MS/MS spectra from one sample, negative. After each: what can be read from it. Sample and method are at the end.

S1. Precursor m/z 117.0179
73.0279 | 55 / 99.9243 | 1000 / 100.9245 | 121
Likely inorganic or metal-containing ion. This scan alone may not settle the call. The spectrum may be mixed. Elutes at 1405 s. Collision energy 21.5.

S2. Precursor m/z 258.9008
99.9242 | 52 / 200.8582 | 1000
Likely inorganic or metal-containing ion. This scan alone may not settle the call. Elutes at 1405 s. Collision energy 21.5.

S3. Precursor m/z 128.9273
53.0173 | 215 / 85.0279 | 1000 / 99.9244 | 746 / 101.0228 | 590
Likely inorganic or metal-containing ion. This scan alone may not settle the call. The spectrum may be mixed. Elutes at 1404 s. Collision energy 21.5.

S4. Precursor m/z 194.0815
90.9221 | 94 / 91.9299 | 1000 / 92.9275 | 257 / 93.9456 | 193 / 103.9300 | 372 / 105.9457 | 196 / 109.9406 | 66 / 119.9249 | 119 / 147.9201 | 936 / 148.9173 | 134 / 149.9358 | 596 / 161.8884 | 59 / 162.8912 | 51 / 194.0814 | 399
Likely inorganic or metal-containing ion. The spectrum may be mixed. Elutes at 1405 s. Collision energy 21.5.

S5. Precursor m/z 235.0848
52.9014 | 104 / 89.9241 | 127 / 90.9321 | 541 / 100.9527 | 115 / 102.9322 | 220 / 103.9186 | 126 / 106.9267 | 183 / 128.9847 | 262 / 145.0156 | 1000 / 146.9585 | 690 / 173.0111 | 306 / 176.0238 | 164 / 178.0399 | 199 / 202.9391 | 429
Likely inorganic or metal-containing ion. This scan alone may not settle the call. Elutes at 1405 s. Collision energy 21.5.

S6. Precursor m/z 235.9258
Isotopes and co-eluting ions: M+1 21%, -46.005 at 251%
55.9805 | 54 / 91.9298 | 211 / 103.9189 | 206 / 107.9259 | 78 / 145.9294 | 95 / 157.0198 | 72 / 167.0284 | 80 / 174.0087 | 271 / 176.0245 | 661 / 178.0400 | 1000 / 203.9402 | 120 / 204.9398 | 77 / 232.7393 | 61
Likely inorganic or metal-containing ion. Elutes at 1405 s. Collision energy 21.5.

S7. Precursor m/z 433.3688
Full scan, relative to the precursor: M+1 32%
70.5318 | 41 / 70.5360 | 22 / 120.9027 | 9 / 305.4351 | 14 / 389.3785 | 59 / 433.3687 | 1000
Ion formula C28H49O3-; adduct and structure open. This scan alone may not settle the call. Elutes at 1405 s. Collision energy 21.5.

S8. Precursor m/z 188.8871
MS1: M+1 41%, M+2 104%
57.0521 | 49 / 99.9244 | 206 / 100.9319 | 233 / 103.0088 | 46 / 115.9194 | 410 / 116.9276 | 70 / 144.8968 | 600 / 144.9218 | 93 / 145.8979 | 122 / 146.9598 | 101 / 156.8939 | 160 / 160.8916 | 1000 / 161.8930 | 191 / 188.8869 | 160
Likely inorganic or metal-containing ion. Elutes at 1404 s. Collision energy 21.5.

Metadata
Sample origin: Solanum lycopersicum
Acquired on: Thermo Q Exactive Plus Orbitrap
Study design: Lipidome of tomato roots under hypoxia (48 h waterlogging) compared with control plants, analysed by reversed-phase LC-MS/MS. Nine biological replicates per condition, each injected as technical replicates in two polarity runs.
Strain: Moneymaker
Material: roots
Extract: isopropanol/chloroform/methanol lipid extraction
Treatment: hypoxia (48 h waterlogging)
Method: C30 reversed phase, negative mode
Study: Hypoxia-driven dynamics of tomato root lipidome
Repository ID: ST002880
